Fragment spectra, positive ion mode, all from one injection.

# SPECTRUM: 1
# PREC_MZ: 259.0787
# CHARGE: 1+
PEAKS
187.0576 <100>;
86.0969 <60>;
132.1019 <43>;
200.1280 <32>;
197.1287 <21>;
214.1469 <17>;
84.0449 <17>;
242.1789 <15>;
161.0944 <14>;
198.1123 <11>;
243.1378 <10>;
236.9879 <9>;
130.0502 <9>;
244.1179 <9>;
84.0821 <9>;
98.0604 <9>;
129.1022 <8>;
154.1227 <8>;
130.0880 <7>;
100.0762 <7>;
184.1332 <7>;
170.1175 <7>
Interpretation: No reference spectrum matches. No confident formula. Small ions: 130.0502 C5H8NO3+, 100.0762 C5H10NO+, 98.0604 C5H8NO+, 84.0449 C4H6NO+. RT = 74 s

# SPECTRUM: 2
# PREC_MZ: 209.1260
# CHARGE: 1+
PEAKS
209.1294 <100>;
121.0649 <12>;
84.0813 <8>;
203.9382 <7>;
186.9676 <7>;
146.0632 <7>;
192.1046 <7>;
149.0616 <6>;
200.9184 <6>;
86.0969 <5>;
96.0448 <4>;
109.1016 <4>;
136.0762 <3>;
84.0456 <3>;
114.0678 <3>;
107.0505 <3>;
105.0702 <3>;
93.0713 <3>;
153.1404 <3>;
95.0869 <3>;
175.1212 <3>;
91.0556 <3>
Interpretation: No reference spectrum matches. No confident formula. Small ions: 109.1016 C8H13+, 86.0969 C5H12N+, 84.0813 C5H10N+. RT = 85 s

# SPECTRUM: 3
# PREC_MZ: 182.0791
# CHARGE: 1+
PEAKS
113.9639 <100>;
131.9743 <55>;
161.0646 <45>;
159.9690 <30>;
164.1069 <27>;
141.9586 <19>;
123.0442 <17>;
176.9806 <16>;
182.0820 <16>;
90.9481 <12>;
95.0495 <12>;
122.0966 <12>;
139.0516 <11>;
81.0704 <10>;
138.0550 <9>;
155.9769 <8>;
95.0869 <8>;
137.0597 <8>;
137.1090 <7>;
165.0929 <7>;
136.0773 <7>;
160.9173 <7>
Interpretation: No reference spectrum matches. No confident formula. Small ions: 81.0704 C6H9+. RT = 80 s

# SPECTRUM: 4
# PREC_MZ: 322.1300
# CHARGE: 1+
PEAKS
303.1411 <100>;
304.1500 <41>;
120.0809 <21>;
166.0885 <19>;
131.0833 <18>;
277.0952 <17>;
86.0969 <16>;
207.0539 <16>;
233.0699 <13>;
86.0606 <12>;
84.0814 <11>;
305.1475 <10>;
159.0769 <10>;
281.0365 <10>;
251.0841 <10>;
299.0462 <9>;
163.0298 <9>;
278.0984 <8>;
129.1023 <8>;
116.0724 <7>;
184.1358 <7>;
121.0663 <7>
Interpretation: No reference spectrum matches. No confident formula. Small ions: 159.0769 C6H11N2O3+, 129.1023 C6H13N2O+, 120.0809 C8H10N+, 86.0969 C5H12N+, 86.0606 C4H8NO+, 84.0814 C5H10N+. RT = 91 s

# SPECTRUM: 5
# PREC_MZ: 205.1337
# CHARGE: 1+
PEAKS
205.1334 <100> <C12H17N2O+ precursor>;
187.1229 <24> <C12H15N2+ loss of H2O>;
123.0806 <11> <C8H11O+ loss of C4H6N2>;
120.0808 <8> <C8H10N+ loss of C4H7NO>;
121.0664 <8>;
188.0704 <8>;
160.1143 <6>;
146.0601 <6> <C9H8NO+ loss of C3H9N>;
105.0350 <5>;
95.0860 <5> <C7H11+>;
105.0703 <4> <C8H9+>;
188.1293 <4>;
151.0755 <4>;
81.0704 <3> <C6H9+>;
142.1226 <3>;
125.0977 <3>;
86.0970 <3> <C5H12N+>;
187.0987 <3> <C12H13NO+•>;
79.0556 <3>;
190.1226 <2>;
178.0523 <2>;
84.0821 <2>
Interpretation: Best ion formula, uncertain: C12H17N2O+. Estimated probability 0.84. RT = 87 s

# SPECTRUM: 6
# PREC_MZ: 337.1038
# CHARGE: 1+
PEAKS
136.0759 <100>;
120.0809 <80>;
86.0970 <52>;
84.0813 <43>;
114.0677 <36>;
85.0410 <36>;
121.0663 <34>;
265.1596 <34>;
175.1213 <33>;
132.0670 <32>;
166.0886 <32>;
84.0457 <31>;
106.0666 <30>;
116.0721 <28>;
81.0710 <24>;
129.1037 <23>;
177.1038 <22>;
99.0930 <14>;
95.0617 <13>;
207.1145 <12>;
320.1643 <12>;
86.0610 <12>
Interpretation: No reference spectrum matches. No confident formula. Small ions: 136.0759 C8H10NO+, 120.0809 C8H10N+, 86.0970 C5H12N+, 84.0813 C5H10N+. RT = 84 s

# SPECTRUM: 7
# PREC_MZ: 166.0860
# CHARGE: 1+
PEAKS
121.0649 <100> <C8H9O+ loss of CH3NO>;
120.0810 <18> <C8H10N+ loss of CH2O2>;
84.9602 <14>;
122.0682 <11>;
138.0548 <7> <C7H8NO2+ loss of C2H4>;
93.0703 <6> <C7H9+ loss of C2H3NO2>;
102.9706 <4>;
116.9663 <4>;
139.0506 <3>
Interpretation: C9H12NO2+; most likely C9H11NO2 as [M+H]+. No structure assigned. Estimated probability 0.80. RT = 89 s.
Chance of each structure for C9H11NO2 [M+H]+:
  Phenylalanine, NC(Cc1ccccc1)C(=O)O (0.27)
  N-Formyltyramine, O=CNCCc1ccc(O)cc1 (0.03)
  other (0.70)

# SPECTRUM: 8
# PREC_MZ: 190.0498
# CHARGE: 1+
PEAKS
162.0548 <100> <C9H8NO2+ loss of CO>;
190.0497 <91> <C10H8NO3+ precursor>;
167.9768 <13>;
163.0583 <11>;
144.1018 <11>;
139.9820 <6>;
116.9664 <4>
Interpretation: [M+H]+ of C10H7NO3, probably Kynurenic acid, O=C(O)c1cc(=O)c2ccccc2[nH]1. Estimated probability 0.76. RT = 88 s.
Chance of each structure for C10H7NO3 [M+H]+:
  Kynurenic acid, O=C(O)c1cc(=O)c2ccccc2[nH]1 (0.76)
  other (0.24)

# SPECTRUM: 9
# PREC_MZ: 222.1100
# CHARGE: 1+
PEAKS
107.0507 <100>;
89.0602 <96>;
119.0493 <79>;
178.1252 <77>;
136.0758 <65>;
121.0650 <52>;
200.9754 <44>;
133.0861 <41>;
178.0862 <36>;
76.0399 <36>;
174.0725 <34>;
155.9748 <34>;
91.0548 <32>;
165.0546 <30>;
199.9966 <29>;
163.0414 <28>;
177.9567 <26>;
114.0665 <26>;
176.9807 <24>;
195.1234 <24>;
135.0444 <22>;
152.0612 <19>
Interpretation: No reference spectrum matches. No confident formula. Small ions: 133.0861 C6H13O3+, 114.0665 C4H8N3O+, 89.0602 C4H9O2+, 76.0399 C2H6NO2+. RT = 73 s

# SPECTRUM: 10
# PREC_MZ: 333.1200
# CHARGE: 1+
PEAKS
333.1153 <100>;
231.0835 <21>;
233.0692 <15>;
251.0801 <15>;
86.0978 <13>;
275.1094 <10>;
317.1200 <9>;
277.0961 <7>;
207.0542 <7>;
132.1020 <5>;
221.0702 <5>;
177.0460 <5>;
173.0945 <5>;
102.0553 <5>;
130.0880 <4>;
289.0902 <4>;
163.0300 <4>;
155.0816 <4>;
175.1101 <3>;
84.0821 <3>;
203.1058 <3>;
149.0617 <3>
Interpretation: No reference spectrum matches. No confident formula. Small ions: 155.0816 C7H11N2O2+, 132.1020 C6H14NO2+, 102.0553 C4H8NO2+. RT = 71 s

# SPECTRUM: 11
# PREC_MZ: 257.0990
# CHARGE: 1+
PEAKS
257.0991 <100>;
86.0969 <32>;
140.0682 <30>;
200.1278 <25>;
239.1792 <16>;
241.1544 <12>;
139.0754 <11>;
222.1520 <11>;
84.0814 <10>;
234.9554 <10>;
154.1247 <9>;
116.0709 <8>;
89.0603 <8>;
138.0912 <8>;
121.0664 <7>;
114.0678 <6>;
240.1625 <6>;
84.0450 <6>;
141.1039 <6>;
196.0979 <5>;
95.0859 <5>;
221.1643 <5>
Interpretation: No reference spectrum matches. No confident formula. Small ions: 95.0859 C7H11+, 89.0603 C4H9O2+. RT = 85 s

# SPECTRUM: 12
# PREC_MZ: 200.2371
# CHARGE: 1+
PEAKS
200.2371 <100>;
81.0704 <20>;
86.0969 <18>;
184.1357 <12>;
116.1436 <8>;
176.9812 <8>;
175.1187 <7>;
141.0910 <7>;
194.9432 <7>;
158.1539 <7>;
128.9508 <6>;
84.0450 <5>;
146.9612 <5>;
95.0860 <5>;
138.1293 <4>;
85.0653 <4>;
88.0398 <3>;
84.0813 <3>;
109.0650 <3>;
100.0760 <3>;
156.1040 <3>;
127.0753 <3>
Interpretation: Reads as inorganic or metal-containing ion. This scan alone may not settle the call. Estimated probability 0.78. RT = 89 s

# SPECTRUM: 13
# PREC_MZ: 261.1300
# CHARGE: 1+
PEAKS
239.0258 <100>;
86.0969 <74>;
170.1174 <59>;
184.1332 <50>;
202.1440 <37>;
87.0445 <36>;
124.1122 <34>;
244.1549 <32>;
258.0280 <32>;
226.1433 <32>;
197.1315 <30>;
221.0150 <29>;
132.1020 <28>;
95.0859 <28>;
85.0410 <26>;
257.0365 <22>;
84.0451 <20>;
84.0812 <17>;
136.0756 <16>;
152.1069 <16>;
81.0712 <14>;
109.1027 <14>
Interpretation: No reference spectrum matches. No confident formula. Small ions: 95.0859 C7H11+. RT = 77 s

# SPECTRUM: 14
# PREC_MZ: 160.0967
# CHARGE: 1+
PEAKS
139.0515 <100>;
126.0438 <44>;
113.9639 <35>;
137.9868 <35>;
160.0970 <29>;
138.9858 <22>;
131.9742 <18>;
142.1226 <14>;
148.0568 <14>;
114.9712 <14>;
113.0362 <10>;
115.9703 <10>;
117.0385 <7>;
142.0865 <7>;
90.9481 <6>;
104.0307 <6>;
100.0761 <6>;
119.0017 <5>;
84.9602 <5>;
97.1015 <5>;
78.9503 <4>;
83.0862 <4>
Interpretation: Best ion formula, uncertain: C7H14NO3+. Some main peaks are unassigned, so the spectrum may be mixed. RT = 76 s

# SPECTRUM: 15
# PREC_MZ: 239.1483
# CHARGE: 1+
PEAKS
89.0602 <100> <C4H9O2+>;
133.0859 <44> <C6H13O3+>;
239.1506 <25> <C10H23O6+ precursor>;
194.9433 <15>;
217.9596 <14>;
100.1125 <9>;
222.1520 <8>;
95.0860 <8> <C7H11+>;
222.1152 <8>;
138.0930 <8>;
103.0757 <8> <C5H11O2+>;
224.1640 <8>;
84.0814 <7>;
81.0705 <7> <C6H9+>;
230.0375 <6>;
86.0970 <6>;
194.1199 <6>;
121.0650 <6> <C8H9O+>;
170.1197 <5>;
206.1567 <5>;
83.0869 <5>;
138.0565 <4>
Interpretation: Tentatively pentaethylene glycol, OCCOCCOCCOCCOCCO (C10H22O6, [M+H]+). Estimated probability 0.52. RT = 86 s.
Chance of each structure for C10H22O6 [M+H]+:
  pentaethylene glycol, OCCOCCOCCOCCOCCO (0.52)
  other (0.48)

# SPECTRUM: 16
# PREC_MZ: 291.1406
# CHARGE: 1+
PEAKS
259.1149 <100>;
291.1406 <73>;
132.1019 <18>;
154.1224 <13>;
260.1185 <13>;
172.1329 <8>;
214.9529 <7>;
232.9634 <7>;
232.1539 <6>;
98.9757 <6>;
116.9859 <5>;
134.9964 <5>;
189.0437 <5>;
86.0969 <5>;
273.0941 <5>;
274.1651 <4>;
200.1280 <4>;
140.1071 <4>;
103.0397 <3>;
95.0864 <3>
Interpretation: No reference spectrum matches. No confident formula. Mass differences fit CH4O to 259.1149. RT = 72 s

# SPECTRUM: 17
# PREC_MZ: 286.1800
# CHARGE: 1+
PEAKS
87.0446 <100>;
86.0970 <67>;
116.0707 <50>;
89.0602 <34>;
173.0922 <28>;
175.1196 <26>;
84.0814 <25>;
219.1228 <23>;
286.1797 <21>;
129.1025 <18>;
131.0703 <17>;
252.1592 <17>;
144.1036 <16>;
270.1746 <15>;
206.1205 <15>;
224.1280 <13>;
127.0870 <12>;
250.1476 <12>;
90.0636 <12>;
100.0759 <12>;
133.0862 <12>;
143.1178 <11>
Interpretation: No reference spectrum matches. No confident formula. Small ions: 116.0707 C5H10NO2+, 100.0759 C5H10NO+, 89.0602 C4H9O2+, 87.0446 C4H7O2+, 86.0970 C5H12N+, 84.0814 C5H10N+. RT = 79 s

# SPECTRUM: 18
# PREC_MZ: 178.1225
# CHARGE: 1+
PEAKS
178.1224 <100> <C11H16NO+ precursor>;
119.0493 <44> <C8H7O+ loss of C3H9N>;
105.0702 <23> <C8H9+ loss of C3H7NO>;
174.9849 <15>;
91.0547 <15> <C7H7+ loss of C4H9NO>;
155.9746 <8>;
172.9528 <6>;
109.0763 <5>;
136.0760 <5> <C8H10NO+ loss of C3H6>;
120.0541 <5>;
98.9845 <4>;
121.0665 <4>;
86.0978 <4>;
84.0816 <3> <C5H10N+ loss of C6H6O>;
107.0508 <3>;
161.0616 <2>;
120.0823 <2>;
156.0809 <2>;
95.0870 <2>;
147.0462 <2>;
133.0664 <2>;
81.0712 <2>
Interpretation: C11H16NO+; most likely C11H15NO as [M+H]+. No structure assigned. Estimated probability 0.80. RT = 78 s

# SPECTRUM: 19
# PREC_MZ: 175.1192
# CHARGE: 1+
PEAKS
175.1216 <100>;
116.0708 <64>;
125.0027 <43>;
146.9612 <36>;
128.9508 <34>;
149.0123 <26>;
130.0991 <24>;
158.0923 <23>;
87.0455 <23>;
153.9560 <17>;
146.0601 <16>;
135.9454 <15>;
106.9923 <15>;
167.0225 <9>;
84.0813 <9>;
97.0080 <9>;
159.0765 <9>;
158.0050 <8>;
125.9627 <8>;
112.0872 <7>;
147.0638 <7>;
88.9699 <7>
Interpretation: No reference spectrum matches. No confident formula. Mass differences fit NH3 to 158.0923, CH3NO to 130.0991. Small ions: 158.0923 C6H12N3O2+, 116.0708 C5H10NO2+, 112.0872 C5H10N3+, 84.0813 C5H10N+. RT = 73 s

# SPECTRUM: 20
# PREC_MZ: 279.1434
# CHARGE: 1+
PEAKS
103.0393 <100> <C4H7O3+>;
121.0649 <30> <C8H9O+>;
87.0445 <23> <C4H7O2+>;
89.0602 <16> <C4H9O2+>;
81.0704 <13> <C6H9+>;
95.0859 <11> <C7H11+>;
147.0650 <11> <C6H11O4+>;
109.1014 <8> <C8H13+>;
149.0231 <7> <C8H5O3+>;
86.0969 <6>;
191.0912 <6> <C8H15O5+ loss of C4H8O2>;
133.0861 <5> <C6H13O3+>;
114.0678 <5>;
93.0703 <5> <C7H9+>;
104.0427 <4>;
120.0810 <4>;
262.1573 <4>;
123.1169 <4>;
263.1440 <4>;
131.0701 <3>;
103.0758 <3>;
86.0615 <3>
Interpretation: C12H23O7+; most likely C12H22O7 as [M+H]+. No structure assigned. Estimated probability 0.79. RT = 89 s.
Chance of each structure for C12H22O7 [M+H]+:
  1,4,7,10,13,16-hexaoxacyclooctadecan-2-one, O=C1COCCOCCOCCOCCOCCO1 (0.28)
  other (0.72)

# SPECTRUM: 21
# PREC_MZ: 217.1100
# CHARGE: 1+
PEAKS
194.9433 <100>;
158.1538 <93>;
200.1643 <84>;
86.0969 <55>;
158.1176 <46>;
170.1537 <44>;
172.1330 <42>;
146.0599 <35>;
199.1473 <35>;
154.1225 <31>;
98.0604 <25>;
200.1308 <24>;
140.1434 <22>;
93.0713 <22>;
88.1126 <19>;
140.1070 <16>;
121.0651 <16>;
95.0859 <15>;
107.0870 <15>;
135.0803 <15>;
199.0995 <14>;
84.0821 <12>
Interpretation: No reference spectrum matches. No confident formula. Mass differences fit H2O to 199.0995. Small ions: 140.1434 C9H18N+, 140.1070 C8H14NO+, 98.0604 C5H8NO+, 95.0859 C7H11+, 88.1126 C5H14N+, 86.0969 C5H12N+. RT = 85 s

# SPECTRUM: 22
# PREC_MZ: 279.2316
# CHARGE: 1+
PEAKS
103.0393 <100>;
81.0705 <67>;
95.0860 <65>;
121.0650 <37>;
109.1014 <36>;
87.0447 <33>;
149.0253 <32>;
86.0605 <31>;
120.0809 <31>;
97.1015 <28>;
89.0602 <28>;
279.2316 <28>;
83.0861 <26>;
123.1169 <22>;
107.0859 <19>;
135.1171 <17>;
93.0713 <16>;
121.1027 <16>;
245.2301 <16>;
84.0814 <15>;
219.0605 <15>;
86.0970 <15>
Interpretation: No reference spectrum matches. No confident formula. Small ions: 135.1171 C10H15+, 123.1169 C9H15+, 121.0650 C8H9O+, 109.1014 C8H13+, 107.0859 C8H11+, 97.1015 C7H13+, 95.0860 C7H11+, 89.0602 C4H9O2+, 87.0447 C4H7O2+, 86.0970 C5H12N+, 83.0861 C6H11+, 81.0705 C6H9+. RT = 80 s

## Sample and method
Sample origin: Homo sapiens
MS platform: Q Exactive
Preparation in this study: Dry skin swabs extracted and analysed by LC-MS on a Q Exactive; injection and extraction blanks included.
Clinical group: post rupture
Material: skin swab, left hip (dry swab)
Time: 18 days since placement
Dataset: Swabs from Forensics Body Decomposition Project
